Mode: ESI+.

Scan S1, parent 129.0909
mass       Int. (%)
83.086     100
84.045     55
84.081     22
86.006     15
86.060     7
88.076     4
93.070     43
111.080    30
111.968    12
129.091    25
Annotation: Mass differences fit H2O to 111.080, 2 H2O to 93.070, CH2O2 to 83.086. Fragments with one fitting formula: 111.080 C7H11O+, 86.060 C4H8NO+, 84.081 C5H10N+, 84.045 C4H6NO+, 83.086 C6H11+. Often a marker: 84.081 (lysine or pipecolate immonium), 84.045 (glutamate or glutamine fragment); isomers are possible. Formula: undetermined. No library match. RT = 3.1 min

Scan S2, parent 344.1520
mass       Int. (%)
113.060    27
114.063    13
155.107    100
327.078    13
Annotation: Fragments with one fitting formula: 155.107 C9H15O2+, 113.060 C6H9O2+. Tentative formulas, best first: C16H26NO5S+, score 0.45. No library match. RT = 5.0 min

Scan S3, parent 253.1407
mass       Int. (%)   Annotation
81.070     10         C6H9+
83.086     2          C6H11+
85.065     2          C5H9O+
93.070     3          C7H9+
95.085     9          C7H11+
105.070    3          C8H9+
107.085    5          C8H11+
109.101    12         C8H13+
113.060    2          C6H9O2+
119.049    2          C8H7O+
119.085    6          C9H11+
121.101    11         C9H13+
123.080    9          C8H11O+
123.117    4          C9H15+
133.101    7          C10H13+
135.117    5          C10H15+
137.096    8          C9H13O+
140.107    6
147.117    7          C11H15+
149.133    11         C11H17+
151.111    3          C10H15O+
159.117    6          C12H15+ loss of H7NaO4
161.132    3          C12H17+ loss of H5NaO4
167.143    2          C11H19O+ loss of CH3NaO3
175.148    2
177.091    2
177.127    8          C12H17O+ loss of H5NaO3
189.163    2
193.159    3
195.138    2          C12H19O2+ loss of H3NaO2
209.153    2
217.159    7
217.196    3
221.082    8
235.169    23
253.140    100        C12H22NaO4+ (precursor)
Annotation: Tentative composition C12H22NaO4+. The call may need more than this one scan. RT = 3.9 min

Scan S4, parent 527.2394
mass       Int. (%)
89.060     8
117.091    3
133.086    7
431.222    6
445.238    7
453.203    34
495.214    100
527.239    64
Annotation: Mass differences fit CH4O to 495.214. Fragments with one fitting formula: 133.086 C6H13O3+, 89.060 C4H9O2+. Formula: undetermined. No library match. RT = 5.7 min

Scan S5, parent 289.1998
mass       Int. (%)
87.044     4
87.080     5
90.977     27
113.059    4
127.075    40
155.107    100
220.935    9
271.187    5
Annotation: Tentative formulas, best first: C15H29O5+, score 0.83. Top candidate: [M+H]+ of C15H28O5. Assuming C15H29O5+: assigned ions: 155.107 C9H15O2+, 127.075 C7H11O2+, 87.080 C5H11O+, 87.044 C4H7O2+. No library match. RT = 4.3 min

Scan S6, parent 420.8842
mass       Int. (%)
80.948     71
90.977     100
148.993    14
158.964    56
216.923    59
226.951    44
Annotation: Reads as inorganic or metal-containing ion. RT = 9.7 min

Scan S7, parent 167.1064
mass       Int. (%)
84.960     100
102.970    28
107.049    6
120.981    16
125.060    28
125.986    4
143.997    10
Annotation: Tentative composition C10H15O2+. Much of the strong signal is not assigned to this ion. RT = 5.3 min

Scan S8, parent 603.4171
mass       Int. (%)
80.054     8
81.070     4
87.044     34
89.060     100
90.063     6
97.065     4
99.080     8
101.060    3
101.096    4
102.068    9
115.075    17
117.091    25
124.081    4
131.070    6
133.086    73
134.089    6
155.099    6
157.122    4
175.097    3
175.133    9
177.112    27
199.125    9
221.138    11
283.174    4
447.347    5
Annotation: Fragments with one fitting formula: 133.086 C6H13O3+, 131.070 C6H11O3+, 117.091 C6H13O2+, 115.075 C6H11O2+, 99.080 C6H11O+, 89.060 C4H9O2+, 87.044 C4H7O2+. Often a marker: 133.086 (polyethylene glycol unit), 89.060 (polyethylene glycol unit); isomers are possible. Formula: undetermined. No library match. RT = 5.6 min

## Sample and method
Species: Homo sapiens
Mass spectrometer: Q Exactive
Preparation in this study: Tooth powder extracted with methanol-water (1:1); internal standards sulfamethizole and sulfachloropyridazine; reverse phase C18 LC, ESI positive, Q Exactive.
Extract: methanol-water (1:1)
Method: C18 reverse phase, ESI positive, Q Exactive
Clinical group: no disease reported
Material: tooth powder
Project: phase2 1000 teeth
Keywords: Teeth, Stains
